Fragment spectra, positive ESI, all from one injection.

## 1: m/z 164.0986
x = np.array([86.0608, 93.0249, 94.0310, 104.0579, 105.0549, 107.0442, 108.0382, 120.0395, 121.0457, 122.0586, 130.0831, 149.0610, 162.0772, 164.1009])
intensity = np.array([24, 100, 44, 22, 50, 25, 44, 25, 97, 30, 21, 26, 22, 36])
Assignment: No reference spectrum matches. Formula: undetermined. RT = 176 s

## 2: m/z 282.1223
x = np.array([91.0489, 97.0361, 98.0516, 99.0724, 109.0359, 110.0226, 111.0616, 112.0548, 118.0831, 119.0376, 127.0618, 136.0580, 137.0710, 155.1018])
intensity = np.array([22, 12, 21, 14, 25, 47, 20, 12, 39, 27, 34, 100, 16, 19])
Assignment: Ion formula probably C11H16N5O4+. This scan alone may not settle the call. RT = 180 s

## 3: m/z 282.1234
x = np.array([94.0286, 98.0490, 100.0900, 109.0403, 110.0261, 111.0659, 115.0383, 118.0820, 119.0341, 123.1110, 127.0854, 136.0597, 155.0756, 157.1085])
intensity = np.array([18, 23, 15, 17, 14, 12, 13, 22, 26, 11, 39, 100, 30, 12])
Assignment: Likely formula C11H15N5O4 ([M+H]+, ion C11H16N5O4+). This scan alone may not settle the call. (p = 0.81). RT = 182 s.
Structure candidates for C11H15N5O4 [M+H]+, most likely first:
  3'-O-Methyladenosine, COC1C(CO)OC(n2cnc3c(N)ncnc32)C1O: 8%
  CC1(O)C(CO)OC(n2cnc3c(N)ncnc32)C1O: 4%
  CC1(CO)OC(n2cnc3c(N)ncnc32)C(O)C1O: 3%
  none of these: 85%
Fragment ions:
  94.0286: C5H4NO+
  109.0403: C5H5N2O+
  111.0659: C4H7N4+
  115.0383: C5H7O3+
  119.0341: C4H7O4+
  136.0597: C4H10NO4+
  157.1085: C6H13N4O+

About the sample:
Organism: Bacillus velezensis
MS platform: micrOTOF-Q II
Preparation in this study: Cultivation in A1 liquid medium, ethyl acetate extraction, LC-MS on micrOTOF-Q II.
Extract: ethyl acetate
Medium: A1 liquid medium
Material: culture extract
Title: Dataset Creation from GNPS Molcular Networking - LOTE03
